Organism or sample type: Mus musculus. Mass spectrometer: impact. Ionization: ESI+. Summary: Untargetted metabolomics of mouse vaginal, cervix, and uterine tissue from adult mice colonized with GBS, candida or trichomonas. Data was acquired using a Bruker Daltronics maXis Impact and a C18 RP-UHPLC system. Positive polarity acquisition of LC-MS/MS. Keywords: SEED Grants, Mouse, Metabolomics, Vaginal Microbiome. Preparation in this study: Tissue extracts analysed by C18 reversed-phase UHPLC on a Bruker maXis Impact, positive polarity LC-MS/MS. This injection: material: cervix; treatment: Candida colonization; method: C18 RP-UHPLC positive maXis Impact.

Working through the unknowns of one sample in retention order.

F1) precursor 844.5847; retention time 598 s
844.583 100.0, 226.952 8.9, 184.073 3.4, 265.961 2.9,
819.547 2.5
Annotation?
Tentative composition C49H83NO8P+. A better scan would help confirm this.

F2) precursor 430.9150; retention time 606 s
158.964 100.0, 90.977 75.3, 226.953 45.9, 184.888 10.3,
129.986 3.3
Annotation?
Likely salt cluster ion: C6H6O12Na7+.

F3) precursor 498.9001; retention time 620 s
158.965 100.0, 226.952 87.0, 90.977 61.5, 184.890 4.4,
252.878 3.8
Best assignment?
Likely salt cluster ion: C7H3O10F6Na6+.

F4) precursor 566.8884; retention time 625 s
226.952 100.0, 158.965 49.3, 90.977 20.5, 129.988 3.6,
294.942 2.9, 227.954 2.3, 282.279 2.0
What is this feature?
Likely inorganic or metal-containing ion.

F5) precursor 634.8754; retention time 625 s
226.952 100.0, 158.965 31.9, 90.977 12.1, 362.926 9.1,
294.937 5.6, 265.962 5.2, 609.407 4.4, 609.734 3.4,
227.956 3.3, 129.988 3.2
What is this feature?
Likely inorganic or metal-containing ion.

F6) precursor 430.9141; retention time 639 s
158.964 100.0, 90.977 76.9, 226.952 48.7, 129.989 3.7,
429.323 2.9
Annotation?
Likely salt cluster ion: C6H6O12Na7+.

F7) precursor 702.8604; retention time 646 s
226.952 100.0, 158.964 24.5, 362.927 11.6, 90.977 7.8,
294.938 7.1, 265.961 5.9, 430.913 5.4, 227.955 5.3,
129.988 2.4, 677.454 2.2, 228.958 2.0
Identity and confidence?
Likely salt cluster ion: C7H14O21P2Na9+. A better scan would help confirm this.

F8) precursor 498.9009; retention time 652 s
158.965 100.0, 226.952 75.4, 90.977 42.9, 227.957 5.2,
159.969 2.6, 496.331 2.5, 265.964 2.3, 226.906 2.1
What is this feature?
Likely salt cluster ion: C7H3O10F6Na6+.
